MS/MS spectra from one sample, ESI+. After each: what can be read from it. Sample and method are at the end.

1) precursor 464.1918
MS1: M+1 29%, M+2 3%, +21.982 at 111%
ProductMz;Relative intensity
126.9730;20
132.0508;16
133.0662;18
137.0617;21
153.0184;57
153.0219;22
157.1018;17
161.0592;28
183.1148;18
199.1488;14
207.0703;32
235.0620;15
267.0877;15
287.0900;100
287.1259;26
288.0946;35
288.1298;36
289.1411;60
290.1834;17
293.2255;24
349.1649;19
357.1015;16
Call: C23H30NO9+; most likely C23H29NO9 as [M+H]+. No structure assigned. Likely class: Organooxygen compounds. A better scan would help confirm this. (p = 0.89). RT 6.4 min. Energy setting: 15.
Peak assignments: 349.1649 C19H25O6+; 289.1411 C17H21O4+; 288.1298 C9H22NO9+; 287.1259 C17H19O4+; 287.0900 C16H15O5+; 267.0877 C13H15O6+; 235.0620 C12H11O5+; 199.1488 C15H19+; 161.0592 C10H9O2+; 157.1018 C12H13+; 153.0184 C7H5O4+; 133.0662 C9H9O+
Candidates for C23H29NO9 [M+H]+, with the chance of each: COc1cc(C=CC=CC(=O)N2CCCCC2)ccc1OC1OC(C(=O)O)C(O)C(O)C1O (in silico): 0.18; none of these: 0.82

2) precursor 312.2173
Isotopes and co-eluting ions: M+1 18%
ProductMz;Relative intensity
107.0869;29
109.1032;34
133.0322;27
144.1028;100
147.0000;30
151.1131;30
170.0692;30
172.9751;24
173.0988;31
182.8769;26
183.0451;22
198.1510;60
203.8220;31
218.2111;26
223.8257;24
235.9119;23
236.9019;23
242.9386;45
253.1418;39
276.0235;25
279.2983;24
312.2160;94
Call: Ion formula probably C17H30NO4+. Some main peaks are unassigned, so the spectrum may be mixed. RT 6.6 min. Energy setting: 15.

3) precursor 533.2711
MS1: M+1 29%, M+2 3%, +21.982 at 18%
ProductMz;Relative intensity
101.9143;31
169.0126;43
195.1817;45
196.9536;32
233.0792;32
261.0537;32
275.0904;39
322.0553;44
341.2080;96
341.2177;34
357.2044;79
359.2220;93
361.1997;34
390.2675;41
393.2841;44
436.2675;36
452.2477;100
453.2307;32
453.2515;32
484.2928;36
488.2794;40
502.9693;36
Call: C27H42NaO9+; most likely C27H42O9 as [M+Na]+. No structure assigned. Likely class: Steroids and steroid derivatives. A better scan would help confirm this. (p = 0.83). RT 7.1 min. Energy setting: 15.
Peak assignments: 341.2177 C15H33O8+; 341.2080 C20H30NaO3+; 169.0126 C7H5O5+
Candidates for C27H42O9 [M+Na]+, with the chance of each: 17alpha-hydroxypregnanolone glucuronide, CC(=O)C1(O)CCC2C3CCC4CC(OC5OC(C(=O)O)C(O)C(O)C5O)CCC4(C)C3CCC21C: 0.06; CC12CCC(O)CC1CCC1C2CCC2(C)C(C(=O)COC3OC(C(=O)O)C(O)C(O)C3O)CCC12: 0.05; none of these: 0.89

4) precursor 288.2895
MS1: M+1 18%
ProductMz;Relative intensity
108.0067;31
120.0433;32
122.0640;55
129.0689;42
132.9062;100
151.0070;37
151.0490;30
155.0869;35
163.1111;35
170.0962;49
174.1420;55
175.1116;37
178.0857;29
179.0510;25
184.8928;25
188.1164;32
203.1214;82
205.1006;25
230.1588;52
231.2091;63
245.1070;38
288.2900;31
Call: Ion formula probably C17H38NO2+. A better scan would help confirm this. Some main peaks are unassigned, so the spectrum may be mixed. RT 7.4 min. Energy setting: 15.

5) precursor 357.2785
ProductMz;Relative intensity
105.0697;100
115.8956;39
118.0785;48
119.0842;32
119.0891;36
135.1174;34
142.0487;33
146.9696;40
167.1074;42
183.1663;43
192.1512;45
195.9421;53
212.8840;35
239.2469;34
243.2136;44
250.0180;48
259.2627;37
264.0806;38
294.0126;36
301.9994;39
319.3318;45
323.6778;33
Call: Ion formula probably C24H37O2+. A better scan would help confirm this. Some main peaks are unassigned, so the spectrum may be mixed. The spectrum may be mixed. RT 7.6 min. Energy setting: 15.

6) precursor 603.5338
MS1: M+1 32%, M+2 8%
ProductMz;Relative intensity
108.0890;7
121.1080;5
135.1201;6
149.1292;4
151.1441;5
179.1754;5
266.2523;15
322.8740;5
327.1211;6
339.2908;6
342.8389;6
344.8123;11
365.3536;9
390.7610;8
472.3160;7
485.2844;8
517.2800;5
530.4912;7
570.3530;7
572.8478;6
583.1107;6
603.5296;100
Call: Ion formula probably C39H71O4+. RT 8.9 min. Energy setting: 15.

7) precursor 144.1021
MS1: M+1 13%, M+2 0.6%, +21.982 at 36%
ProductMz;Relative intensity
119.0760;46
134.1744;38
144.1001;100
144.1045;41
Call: Ion formula probably C7H14NO2+. A better scan would help confirm this. RT 9.7 min. Energy setting: 15.

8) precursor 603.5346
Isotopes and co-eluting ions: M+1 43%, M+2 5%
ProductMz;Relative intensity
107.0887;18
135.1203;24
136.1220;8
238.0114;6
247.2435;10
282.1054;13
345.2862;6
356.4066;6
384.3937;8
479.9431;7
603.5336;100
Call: Ion formula probably C39H71O4+. RT 10.8 min. Energy setting: 15.

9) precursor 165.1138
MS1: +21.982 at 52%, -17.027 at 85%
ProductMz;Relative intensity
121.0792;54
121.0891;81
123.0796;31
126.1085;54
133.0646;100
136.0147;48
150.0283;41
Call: Ion formula probably C8H13N4+. A better scan would help confirm this. RT 11.0 min. Energy setting: 15.

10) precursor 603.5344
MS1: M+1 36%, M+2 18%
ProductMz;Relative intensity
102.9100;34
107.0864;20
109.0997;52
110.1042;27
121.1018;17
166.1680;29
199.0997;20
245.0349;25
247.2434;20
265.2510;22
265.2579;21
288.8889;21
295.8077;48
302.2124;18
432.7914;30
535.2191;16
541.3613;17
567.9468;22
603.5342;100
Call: Ion formula probably C39H71O4+. RT 11.1 min. Energy setting: 15.

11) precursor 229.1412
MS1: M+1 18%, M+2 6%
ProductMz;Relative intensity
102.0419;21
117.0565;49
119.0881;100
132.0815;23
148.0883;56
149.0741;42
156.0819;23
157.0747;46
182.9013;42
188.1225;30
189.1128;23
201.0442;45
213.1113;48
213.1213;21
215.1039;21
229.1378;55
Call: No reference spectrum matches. No confident formula. Low-mass fragments fit 132.0815 C9H10N+. RT 11.2 min. Energy setting: 15.

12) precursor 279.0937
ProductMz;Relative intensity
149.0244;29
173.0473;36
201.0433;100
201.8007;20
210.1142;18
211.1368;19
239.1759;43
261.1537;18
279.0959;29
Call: Ion formula probably C18H16OP+. A better scan would help confirm this. Some main peaks are unassigned, so the spectrum may be mixed. The spectrum may be mixed. RT 11.6 min. Energy setting: 15.

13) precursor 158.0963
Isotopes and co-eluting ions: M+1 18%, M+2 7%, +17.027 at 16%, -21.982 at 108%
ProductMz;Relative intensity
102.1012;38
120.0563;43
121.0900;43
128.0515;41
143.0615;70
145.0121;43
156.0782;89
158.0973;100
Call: Composition C11H12N+; not identified further. A better scan would help confirm this. Some main peaks are unassigned, so the spectrum may be mixed. RT 11.6 min. Energy setting: 15.

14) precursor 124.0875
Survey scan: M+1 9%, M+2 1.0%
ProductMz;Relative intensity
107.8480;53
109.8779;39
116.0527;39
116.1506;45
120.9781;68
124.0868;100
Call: Ion formula probably C6H10N3+. A better scan would help confirm this. Some main peaks are unassigned, so the spectrum may be mixed. RT 11.8 min. Energy setting: 15.

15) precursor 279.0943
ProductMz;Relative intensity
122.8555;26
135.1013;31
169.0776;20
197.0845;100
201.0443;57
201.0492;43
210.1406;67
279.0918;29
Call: Composition C18H16OP+; not identified further. A better scan would help confirm this. Some main peaks are unassigned, so the spectrum may be mixed. The spectrum may be mixed. RT 11.8 min. Energy setting: 15.

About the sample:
Acquired on: Waters SYNAPT G2-S
